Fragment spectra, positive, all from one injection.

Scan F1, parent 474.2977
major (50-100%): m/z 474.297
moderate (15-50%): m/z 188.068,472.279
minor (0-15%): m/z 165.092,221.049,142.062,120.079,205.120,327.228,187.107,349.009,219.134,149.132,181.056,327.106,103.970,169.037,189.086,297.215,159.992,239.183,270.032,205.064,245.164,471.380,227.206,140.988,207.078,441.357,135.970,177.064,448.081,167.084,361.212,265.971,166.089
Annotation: A weak lead: FA 20:4 amide of phenylalanine, C29H41NO3, [M+Na]+. This ion alone may not settle the call. RT 7.9 min.

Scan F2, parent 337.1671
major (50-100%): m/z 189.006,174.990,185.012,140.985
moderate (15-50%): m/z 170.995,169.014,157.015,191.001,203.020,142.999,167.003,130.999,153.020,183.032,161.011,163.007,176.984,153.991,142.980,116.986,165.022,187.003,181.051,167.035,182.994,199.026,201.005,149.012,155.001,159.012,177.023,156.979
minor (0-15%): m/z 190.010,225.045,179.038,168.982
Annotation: Reads as metal adduct ion. RT 8.0 min.

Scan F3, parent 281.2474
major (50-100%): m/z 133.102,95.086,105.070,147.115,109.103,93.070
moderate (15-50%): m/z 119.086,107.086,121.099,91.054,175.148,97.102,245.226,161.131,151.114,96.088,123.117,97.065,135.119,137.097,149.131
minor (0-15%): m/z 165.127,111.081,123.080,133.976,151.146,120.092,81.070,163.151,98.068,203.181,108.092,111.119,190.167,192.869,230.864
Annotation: The ion is C18H33O2+. Likely class: Fatty Acyls. This scan alone may not settle the call. RT 8.0 min.

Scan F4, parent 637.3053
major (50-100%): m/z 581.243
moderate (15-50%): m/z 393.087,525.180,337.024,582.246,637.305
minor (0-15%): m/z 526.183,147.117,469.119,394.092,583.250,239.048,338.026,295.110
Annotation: Losses from the precursor: C4H8 to 581.243. Peaks explained: 581.243 C29H43O8P2+, 525.180 C25H35O8P2+, 469.119 C21H27O8P2+, 393.087 C15H23O8P2+, 337.024 C11H15O8P2+, 147.117 C11H15+. Best ion formula, uncertain: C33H51O8P2+. RT 8.1 min.
Chance of each structure for C33H50O8P2 [M+H]+: CC(C)(C)c1ccc(OP2(=O)OCC3(CO2)COP(=O)(Oc2ccc(C(C)(C)C)cc2C(C)(C)C)OC3)c(C(C)(C)C)c1 (0.47); none of these (0.53)

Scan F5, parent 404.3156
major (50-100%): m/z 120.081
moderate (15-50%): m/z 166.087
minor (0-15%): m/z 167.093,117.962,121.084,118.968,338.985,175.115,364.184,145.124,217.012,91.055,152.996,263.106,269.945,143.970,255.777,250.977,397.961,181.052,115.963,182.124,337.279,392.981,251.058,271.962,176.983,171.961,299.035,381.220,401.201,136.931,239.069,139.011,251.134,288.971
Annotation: Fragments: 166.087 C9H12NO2+, 120.081 C8H10N+, 91.055 C7H7+. Likely Phe-C16:0, CCCCCCCCCCCCCCCC(=O)NC(Cc1ccccc1)C(=O)O or a close isomer (C25H41NO3, [M+H]+). RT 8.2 min.
Chance of each structure for C25H41NO3 [M+H]+: Phe-C16:0, CCCCCCCCCCCCCCCC(=O)NC(Cc1ccccc1)C(=O)O (0.47); none of these (0.53)

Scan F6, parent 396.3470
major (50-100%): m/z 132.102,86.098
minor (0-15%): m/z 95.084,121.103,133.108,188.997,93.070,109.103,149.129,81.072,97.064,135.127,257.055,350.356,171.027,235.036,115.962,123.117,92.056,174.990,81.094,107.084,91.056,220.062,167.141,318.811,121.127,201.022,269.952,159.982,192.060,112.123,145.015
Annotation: The ion is C24H46NO3+. This scan alone may not settle the call. RT 8.3 min.

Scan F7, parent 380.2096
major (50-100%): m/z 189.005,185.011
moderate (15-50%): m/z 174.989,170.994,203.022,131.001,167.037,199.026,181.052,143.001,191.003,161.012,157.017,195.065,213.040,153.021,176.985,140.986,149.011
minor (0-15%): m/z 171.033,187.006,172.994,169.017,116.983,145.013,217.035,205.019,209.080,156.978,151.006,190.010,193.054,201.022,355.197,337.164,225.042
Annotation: Reads as metal adduct ion. RT 8.4 min.

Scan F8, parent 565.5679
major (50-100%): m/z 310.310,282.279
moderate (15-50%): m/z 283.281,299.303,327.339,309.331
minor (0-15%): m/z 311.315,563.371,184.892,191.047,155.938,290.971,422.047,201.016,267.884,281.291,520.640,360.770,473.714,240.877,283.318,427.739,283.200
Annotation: Likely N-[2-(hexadecanoylamino)ethyl]octadecanamide, CCCCCCCCCCCCCCCCCC(=O)NCCNC(=O)CCCCCCCCCCCCCCC or a close isomer (C36H72N2O2, [M+H]+). Likely class: Fatty Acyls. This scan alone may not settle the call. RT 8.9 min.
Chance of each structure for C36H72N2O2 [M+H]+: N-[2-(hexadecanoylamino)ethyl]octadecanamide, CCCCCCCCCCCCCCCCCC(=O)NCCNC(=O)CCCCCCCCCCCCCCC (0.73); none of these (0.27)

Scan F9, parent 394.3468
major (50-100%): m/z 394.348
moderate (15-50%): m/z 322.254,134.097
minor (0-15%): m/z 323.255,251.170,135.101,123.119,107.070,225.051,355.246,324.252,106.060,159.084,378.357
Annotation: Likely DODPA, CC(C)(C)CC(C)(C)c1ccc(Nc2ccc(C(C)(C)CC(C)(C)C)cc2)cc1 or a close isomer (C28H43N, [M+H]+). Likely class: Benzene and substituted derivatives. This scan alone may not settle the call. RT 9.7 min.
Chance of each structure for C28H43N [M+H]+: DODPA, CC(C)(C)CC(C)(C)c1ccc(Nc2ccc(C(C)(C)CC(C)(C)C)cc2)cc1 (0.43); CCCCCC(C)(C)c1ccc(Nc2ccc(C(C)(C)CCCCC)cc2)cc1 (0.09); CCCC(C)C(C)(C)c1ccc(Nc2ccc(C(C)(C)C(C)CCC)cc2)cc1 (0.03); none of these (0.45)

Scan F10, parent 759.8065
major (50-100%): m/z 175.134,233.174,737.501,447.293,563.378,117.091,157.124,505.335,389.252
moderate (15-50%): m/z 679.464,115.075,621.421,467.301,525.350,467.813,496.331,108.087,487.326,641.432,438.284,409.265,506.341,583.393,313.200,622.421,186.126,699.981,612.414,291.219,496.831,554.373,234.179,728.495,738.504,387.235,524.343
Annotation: Low-mass fragments fit 117.091 C6H13O2+, 115.075 C6H11O2+. Formula: undetermined. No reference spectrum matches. RT 9.8 min.

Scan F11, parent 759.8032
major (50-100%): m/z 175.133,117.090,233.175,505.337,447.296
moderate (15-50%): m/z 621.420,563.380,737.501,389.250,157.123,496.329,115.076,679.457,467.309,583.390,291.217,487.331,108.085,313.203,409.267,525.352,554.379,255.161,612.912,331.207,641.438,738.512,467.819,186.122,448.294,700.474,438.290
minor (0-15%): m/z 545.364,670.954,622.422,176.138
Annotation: Low-mass fragments fit 157.123 C9H17O2+, 115.076 C6H11O2+. Formula: undetermined. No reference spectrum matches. RT 9.8 min.

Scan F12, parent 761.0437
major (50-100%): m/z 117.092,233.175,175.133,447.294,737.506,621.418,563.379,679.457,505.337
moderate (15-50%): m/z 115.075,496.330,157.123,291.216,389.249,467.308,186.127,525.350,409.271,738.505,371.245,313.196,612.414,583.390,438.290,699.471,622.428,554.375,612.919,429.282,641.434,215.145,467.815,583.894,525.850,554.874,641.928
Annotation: Low-mass fragments fit 157.123 C9H17O2+, 117.092 C6H13O2+. Formula: undetermined. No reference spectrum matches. RT 10.0 min.

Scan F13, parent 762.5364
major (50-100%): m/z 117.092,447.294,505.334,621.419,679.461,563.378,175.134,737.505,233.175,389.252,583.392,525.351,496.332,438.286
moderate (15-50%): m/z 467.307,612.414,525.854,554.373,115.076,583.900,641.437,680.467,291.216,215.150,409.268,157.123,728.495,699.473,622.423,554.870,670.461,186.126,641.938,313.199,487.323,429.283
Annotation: Low-mass fragments fit 157.123 C9H17O2+, 117.092 C6H13O2+, 115.076 C6H11O2+. Formula: undetermined. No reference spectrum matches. RT 10.2 min.

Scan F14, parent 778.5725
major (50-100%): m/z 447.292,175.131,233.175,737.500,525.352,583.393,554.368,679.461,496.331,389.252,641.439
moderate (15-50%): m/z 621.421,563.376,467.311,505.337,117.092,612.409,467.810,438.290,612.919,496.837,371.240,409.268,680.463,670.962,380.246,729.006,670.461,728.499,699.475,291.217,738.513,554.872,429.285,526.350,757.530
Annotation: Best ion formula, uncertain: C45H81NO7P+. This scan alone may not settle the call. RT 10.3 min.

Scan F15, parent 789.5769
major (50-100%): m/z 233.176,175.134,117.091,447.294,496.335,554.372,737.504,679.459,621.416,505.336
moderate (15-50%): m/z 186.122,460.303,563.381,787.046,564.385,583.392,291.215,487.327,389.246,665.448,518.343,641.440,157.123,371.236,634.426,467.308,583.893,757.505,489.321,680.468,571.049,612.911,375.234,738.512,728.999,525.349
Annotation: Low-mass fragments fit 157.123 C9H17O2+, 117.091 C6H13O2+. Formula: undetermined. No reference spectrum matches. RT 10.3 min.

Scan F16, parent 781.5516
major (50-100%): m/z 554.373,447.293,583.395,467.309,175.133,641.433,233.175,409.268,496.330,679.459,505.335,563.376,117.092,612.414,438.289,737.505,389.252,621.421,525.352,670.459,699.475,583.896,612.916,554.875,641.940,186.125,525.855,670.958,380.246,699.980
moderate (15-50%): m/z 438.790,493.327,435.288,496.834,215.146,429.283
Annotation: Best ion formula, uncertain: C43H78N2O8P+. This ion alone may not settle the call. RT 10.7 min.

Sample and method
Organism or sample type: Mus musculus
MS platform: impact
Method: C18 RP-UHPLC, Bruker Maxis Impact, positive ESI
Extract: methanol-water (1:1)
Material: caecum tissue
Health: healthy
Title: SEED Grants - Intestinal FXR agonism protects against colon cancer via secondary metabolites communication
Keywords: SEED Grants, Mouse, GNPS, Metabolomics
